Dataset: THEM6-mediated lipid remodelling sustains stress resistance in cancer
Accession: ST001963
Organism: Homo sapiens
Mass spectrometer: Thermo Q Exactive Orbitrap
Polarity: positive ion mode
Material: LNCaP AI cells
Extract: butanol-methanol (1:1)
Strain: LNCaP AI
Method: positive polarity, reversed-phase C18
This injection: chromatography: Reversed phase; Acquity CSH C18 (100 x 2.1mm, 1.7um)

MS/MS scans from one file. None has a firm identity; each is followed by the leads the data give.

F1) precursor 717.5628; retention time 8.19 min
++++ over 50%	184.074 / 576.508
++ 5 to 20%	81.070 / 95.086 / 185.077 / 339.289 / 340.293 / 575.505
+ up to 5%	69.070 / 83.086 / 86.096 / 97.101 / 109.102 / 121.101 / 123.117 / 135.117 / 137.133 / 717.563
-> Ion formula probably C40H79NO7P+. What was isolated is the M+1 isotope of that ion.

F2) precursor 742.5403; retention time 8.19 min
++++ over 50%	184.074
+++ 20 to 50%	601.520 [C37H70NaO4+]
-> Ion formula probably C39H78NNaO8P+. This ion alone may not settle the call. Confidence 0.81.

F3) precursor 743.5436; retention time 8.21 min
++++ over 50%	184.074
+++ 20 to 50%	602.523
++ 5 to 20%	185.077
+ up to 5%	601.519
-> The ion is C41H77NO8P+. Likely class: Glycerophospholipids. What was isolated is the M+1 isotope of that ion. Confidence 0.95.

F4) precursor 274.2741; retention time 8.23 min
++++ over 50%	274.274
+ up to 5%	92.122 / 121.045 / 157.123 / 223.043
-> Ion formula probably C16H36NO2+.

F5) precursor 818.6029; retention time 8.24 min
++++ over 50%	184.074 [C5H15NO4P+]
-> Likely formula C43H81N2O9P ([M+NH4]+, ion C43H85N3O9P+). Confidence 0.72.
Structure candidates for C43H81N2O9P [M+NH4]+, most likely first: SM(d18:1/PGF2alpha), CCCCCCCCCCCCCC=CC(O)C(COP(=O)([O-])OCC[N+](C)(C)C)NC(=O)CCCC=CCC1C(O)CC(O)C1C=CC(O)CCCCC, p=11% | not listed, p=89%

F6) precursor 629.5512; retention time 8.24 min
++++ over 50%	341.306 [C21H41O3+] / 629.551 [precursor]
+++ 20 to 50%	57.070 [C4H9+] / 81.070 [C6H9+] / 95.086 [C7H11+]
++ 5 to 20%	71.086 [C5H11+] / 83.086 [C6H11+] / 85.101 [C6H13+] / 93.070 [C7H9+] / 96.122 / 97.065 [C6H9O+] / 97.101 [C7H13+] / 109.101 [C8H13+] / 121.102 [C9H13+] / 123.117 [C9H15+] / 157.946 / 195.052 / 271.241 [C20H31+] / 323.242 / 438.218 / 453.357
+ up to 5%	57.073
-> Ion formula probably C41H73O4+.

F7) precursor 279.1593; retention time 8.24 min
++++ over 50%	149.024 [C8H5O3+]
++ 5 to 20%	57.070 [C4H9+]
-> Likely formula C16H22O4 ([M+H]+, ion C16H23O4+). Likely class: Benzene and substituted derivatives. Confidence 0.80.
Structure candidates for C16H22O4 [M+H]+, most likely first: Dibutyl phthalate, CCCCOC(=O)c1ccccc1C(=O)OCCCC, p=44% | Octyl hydrogen phthalate, CCCCCCCCOC(=O)c1ccccc1C(=O)O, p=8% | Diisobutyl phthalate, CC(C)COC(=O)c1ccccc1C(=O)OCC(C)C, p=5% | Butyl isobutyl phthalate, CCCCOC(=O)c1ccccc1C(=O)OCC(C)C, p=5% | not listed, p=38%

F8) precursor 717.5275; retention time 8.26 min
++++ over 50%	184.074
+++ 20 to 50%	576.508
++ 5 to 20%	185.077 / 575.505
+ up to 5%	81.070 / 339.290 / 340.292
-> The ion is C39H75NO8P+. Likely class: Glycerophospholipids. What was isolated is the M+1 isotope of that ion. Confidence 0.96.

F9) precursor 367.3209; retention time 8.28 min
++++ over 50%	367.320 [precursor]
++ 5 to 20%	55.055 [C4H7+] / 69.070 [C5H9+] / 81.070 [C6H9+] / 83.086 [C6H11+] / 95.085 [C7H11+] / 97.101 [C7H13+] / 109.101 [C8H13+] / 111.117 [C8H15+] / 135.116 [C10H15+] / 154.073 / 169.178 / 342.150
+ up to 5%	54.935 / 67.098 / 71.086 [C5H11+] / 79.945 / 123.117 [C9H15+] / 132.051
-> Ion formula probably C23H43O3+. Confidence 0.77.

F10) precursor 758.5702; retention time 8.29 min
++++ over 50%	184.074 [C5H15NO4P+]
+ up to 5%	758.570 [precursor]
-> Ion formula probably C42H81NO8P+. Likely class: Glycerophospholipids. Confidence 0.86.

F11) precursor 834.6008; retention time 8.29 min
++++ over 50%	184.074 [C5H15NO4P+]
+ up to 5%	834.596 [precursor]
-> Probably PC 40:6, C48H84NO8P, as [M+H]+. Confidence 0.84.

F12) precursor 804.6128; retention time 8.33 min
++++ over 50%	184.074 [C5H15NO4P+]
+ up to 5%	167.850 / 619.560 / 663.540
-> The ion is C44H87NO9P+. Likely class: Glycerophospholipids. Confidence 0.94.

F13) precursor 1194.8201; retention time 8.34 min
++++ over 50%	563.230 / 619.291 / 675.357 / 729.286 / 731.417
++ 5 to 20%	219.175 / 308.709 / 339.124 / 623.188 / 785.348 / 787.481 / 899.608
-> Ion formula probably C73H112NO12+.

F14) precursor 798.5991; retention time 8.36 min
++++ over 50%	184.074 [C5H15NO4P+]
+ up to 5%	61.017 / 66.965 / 220.817 / 620.728
-> Ion formula probably C45H85NO8P+. Confidence 0.78.

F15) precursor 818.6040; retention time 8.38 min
++++ over 50%	184.074 [C5H15NO4P+]
+ up to 5%	97.922 / 125.913 / 437.303 / 677.550 / 812.143
-> Likely formula C43H81N2O9P ([M+NH4]+, ion C43H85N3O9P+). Confidence 0.72.
Structure candidates for C43H81N2O9P [M+NH4]+, most likely first: SM(d18:1/PGF2alpha), CCCCCCCCCCCCCC=CC(O)C(COP(=O)([O-])OCC[N+](C)(C)C)NC(=O)CCCC=CCC1C(O)CC(O)C1C=CC(O)CCCCC, p=11% | not listed, p=89%

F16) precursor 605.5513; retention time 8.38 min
++++ over 50%	605.551 [precursor]
+++ 20 to 50%	95.086 [C7H11+]
++ 5 to 20%	57.070 [C4H9+] / 69.070 [C5H9+] / 71.086 [C5H11+] / 81.070 [C6H9+] / 83.086 [C6H11+] / 85.101 [C6H13+] / 97.101 [C7H13+] / 109.101 [C8H13+] / 265.253 [C18H33O+]
+ up to 5%	55.978 / 56.918 / 57.952 / 67.055 [C5H7+] / 111.117 [C8H15+] / 121.101 [C9H13+] / 123.117 [C9H15+] / 135.117 [C10H15+] / 149.133 [C11H17+] / 163.148 [C12H19+] / 169.000 / 172.204 / 195.863 / 267.268 [C18H35O+] / 320.744
-> Ion formula probably C39H73O4+. Likely class: Glycerolipids. Confidence 0.83.

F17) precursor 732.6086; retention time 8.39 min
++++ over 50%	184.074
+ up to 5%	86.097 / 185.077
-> The ion is C41H84N2O6P+. Likely class: Sphingolipids. What was isolated is the M+1 isotope of that ion. Confidence 0.98.

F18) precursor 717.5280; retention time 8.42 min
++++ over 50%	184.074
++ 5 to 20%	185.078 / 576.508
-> The ion is C39H75NO8P+. Likely class: Glycerophospholipids. What was isolated is the M+1 isotope of that ion. Confidence 0.98.

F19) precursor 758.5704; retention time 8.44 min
++++ over 50%	184.074 [C5H15NO4P+]
+ up to 5%	86.097 / 758.576 [precursor]
-> Ion formula probably C42H81NO8P+. Likely class: Glycerophospholipids. Confidence 0.86.
